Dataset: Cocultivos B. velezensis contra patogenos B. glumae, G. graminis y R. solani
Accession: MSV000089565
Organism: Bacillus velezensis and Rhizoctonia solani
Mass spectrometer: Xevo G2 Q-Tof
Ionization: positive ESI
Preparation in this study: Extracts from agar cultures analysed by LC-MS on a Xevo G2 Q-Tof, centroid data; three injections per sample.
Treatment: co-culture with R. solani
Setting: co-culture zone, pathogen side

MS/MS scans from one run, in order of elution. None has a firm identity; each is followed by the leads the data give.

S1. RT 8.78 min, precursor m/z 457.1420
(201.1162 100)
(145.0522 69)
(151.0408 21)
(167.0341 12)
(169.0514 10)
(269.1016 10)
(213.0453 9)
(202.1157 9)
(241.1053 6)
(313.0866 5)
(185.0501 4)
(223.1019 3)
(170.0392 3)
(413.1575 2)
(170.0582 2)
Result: Tentative formulas, best first: C18H25N4O8S+ (91% of fragment height).

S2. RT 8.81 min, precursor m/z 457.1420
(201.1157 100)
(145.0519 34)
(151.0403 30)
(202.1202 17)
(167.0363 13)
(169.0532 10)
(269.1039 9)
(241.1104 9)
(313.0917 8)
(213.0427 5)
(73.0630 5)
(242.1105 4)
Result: By mass alone: 145.0519 C7H5N4+. Tentative formulas, best first: C18H25N4O8S+ (96% of fragment height).

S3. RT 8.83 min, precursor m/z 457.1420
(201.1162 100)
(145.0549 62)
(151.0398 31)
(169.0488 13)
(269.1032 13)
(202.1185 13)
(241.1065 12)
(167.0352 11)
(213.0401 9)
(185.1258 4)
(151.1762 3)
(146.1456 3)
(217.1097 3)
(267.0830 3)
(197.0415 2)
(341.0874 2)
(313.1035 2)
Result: Tentative formulas, best first: C18H25N4O8S+ (81% of fragment height).

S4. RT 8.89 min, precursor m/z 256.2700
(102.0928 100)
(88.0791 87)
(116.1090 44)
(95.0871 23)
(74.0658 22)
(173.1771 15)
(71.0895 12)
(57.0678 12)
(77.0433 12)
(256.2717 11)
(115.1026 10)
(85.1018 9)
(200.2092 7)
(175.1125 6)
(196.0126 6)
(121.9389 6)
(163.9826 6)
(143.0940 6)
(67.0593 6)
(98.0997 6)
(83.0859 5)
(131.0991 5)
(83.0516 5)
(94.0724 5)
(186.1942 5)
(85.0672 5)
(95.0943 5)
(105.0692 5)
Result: No confident match or formula.

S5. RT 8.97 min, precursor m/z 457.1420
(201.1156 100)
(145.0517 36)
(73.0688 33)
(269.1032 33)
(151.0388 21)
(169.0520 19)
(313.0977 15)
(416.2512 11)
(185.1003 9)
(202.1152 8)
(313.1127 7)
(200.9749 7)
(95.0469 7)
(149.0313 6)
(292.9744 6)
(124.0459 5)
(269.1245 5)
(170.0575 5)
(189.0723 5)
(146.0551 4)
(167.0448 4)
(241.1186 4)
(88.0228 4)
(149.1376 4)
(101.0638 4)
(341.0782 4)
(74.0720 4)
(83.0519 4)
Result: By mass alone: 169.0520 C9H5N4+, 145.0517 C7H5N4+.

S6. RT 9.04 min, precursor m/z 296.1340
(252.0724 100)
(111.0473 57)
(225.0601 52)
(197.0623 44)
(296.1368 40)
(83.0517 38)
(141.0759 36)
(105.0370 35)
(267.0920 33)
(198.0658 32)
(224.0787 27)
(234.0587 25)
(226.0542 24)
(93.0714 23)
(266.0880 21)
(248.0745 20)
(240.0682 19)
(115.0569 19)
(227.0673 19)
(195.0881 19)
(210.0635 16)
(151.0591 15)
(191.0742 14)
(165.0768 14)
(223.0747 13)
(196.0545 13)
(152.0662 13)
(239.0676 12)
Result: Not annotated.

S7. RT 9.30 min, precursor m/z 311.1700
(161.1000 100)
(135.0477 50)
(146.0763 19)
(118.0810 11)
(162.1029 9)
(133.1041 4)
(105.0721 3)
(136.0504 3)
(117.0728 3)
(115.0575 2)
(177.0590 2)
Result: Tentative formulas, best first: C17H27O3S+ (55% of fragment height).

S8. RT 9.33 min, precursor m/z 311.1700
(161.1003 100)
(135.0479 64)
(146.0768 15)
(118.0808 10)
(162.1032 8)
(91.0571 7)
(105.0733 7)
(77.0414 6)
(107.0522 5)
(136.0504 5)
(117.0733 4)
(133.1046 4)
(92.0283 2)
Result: Tentative formulas, best first: C17H27O3S+ (52% of fragment height).

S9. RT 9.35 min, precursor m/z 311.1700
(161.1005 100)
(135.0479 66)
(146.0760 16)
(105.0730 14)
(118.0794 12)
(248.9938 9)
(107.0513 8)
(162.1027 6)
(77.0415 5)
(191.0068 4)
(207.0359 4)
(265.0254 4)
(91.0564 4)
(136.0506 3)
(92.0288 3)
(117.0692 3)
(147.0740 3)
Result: Tentative formulas, best first: C17H27O3S+ (33% of fragment height).

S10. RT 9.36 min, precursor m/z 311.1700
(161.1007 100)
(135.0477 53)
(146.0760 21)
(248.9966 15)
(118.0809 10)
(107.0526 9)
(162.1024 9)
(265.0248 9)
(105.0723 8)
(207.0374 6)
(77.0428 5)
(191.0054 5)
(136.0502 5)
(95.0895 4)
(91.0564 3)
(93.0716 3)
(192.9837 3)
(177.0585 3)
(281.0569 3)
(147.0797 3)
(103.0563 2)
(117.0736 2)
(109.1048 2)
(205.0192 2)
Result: Tentative formulas, best first: C17H27O3S+ (39% of fragment height).

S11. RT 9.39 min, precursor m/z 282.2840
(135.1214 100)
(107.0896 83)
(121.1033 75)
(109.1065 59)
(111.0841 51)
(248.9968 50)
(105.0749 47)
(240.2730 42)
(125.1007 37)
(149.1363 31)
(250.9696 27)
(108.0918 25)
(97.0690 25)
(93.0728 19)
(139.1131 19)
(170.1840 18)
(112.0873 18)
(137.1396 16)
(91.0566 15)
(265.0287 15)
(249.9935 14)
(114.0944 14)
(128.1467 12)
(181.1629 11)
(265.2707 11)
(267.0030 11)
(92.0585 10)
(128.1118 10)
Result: Precursor loses C2H2O to 240.2730.

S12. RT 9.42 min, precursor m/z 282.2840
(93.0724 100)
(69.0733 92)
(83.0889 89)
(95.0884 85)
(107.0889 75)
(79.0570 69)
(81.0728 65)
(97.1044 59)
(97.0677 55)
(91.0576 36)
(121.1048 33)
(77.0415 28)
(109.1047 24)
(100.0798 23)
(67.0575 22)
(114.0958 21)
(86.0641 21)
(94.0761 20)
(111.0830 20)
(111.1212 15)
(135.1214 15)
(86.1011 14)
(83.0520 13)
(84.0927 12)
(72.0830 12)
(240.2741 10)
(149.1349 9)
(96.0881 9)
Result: Unknown.

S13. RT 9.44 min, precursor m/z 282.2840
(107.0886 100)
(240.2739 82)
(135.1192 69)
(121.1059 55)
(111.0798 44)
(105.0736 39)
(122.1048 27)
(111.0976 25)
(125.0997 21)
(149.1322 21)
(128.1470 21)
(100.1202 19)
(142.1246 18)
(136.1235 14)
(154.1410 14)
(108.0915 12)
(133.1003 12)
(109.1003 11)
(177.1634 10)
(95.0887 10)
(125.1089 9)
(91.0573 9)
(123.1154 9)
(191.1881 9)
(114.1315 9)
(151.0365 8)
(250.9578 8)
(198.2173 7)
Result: Precursor loses C2H2O to 240.2739.

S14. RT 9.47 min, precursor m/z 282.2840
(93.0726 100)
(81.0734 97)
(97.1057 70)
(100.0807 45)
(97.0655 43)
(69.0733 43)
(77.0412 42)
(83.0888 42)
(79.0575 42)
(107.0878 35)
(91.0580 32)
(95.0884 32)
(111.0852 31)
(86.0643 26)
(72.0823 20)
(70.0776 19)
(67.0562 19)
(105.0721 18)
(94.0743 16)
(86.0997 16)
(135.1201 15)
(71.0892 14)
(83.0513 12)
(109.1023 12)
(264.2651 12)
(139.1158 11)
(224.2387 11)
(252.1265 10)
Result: Unknown.

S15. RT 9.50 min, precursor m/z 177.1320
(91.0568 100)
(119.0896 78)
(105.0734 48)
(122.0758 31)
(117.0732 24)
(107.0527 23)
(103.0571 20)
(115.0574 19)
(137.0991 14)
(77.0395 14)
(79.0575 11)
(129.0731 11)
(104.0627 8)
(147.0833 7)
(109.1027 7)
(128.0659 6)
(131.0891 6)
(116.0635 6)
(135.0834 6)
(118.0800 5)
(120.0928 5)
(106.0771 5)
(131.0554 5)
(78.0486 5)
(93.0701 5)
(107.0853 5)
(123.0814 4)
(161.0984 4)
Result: No confident match or formula.

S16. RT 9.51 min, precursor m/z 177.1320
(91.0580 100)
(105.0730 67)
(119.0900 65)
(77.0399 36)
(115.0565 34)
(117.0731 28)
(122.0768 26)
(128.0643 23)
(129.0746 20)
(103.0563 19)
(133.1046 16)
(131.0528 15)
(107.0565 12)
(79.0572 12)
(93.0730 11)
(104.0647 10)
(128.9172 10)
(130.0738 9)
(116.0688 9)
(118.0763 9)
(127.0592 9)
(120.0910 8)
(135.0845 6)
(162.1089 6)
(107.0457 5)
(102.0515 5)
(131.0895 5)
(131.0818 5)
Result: Unknown.

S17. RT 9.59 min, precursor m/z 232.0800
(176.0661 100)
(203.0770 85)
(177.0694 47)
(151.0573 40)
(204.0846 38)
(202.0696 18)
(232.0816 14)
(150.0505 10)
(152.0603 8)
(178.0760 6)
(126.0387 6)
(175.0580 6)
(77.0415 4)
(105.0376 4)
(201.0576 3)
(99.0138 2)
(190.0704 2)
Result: Precursor loses CO to 204.0846, CH2O to 202.0696.

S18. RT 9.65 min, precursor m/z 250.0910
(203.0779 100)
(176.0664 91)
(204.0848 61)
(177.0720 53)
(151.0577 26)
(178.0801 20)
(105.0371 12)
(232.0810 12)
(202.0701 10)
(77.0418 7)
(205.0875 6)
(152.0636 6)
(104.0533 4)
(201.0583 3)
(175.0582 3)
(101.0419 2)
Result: Precursor loses H2O to 232.0810, CH2O2 to 204.0848. Tentative formulas, best first: C13H16NO2S+ (66% of fragment height). Top candidate: [M+H]+ of C13H15NO2S. Assuming C13H16NO2S+: fragment formulas: 232.0810 C13H14NOS+, 204.0848 C12H14NS+, 202.0701 C12H12NS+, 151.0577 C9H11S+, 105.0371 C4H9OS+, 104.0533 C4H10NS+, 77.0418 C3H9S+.

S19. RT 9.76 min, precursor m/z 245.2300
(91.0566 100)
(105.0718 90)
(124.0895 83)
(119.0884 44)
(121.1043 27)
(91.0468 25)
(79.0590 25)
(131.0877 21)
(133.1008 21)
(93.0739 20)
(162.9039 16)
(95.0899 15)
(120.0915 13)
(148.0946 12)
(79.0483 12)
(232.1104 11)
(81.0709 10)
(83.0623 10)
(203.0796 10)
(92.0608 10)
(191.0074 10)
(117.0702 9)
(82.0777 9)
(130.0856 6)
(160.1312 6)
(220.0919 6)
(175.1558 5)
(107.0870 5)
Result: No confident match or formula.
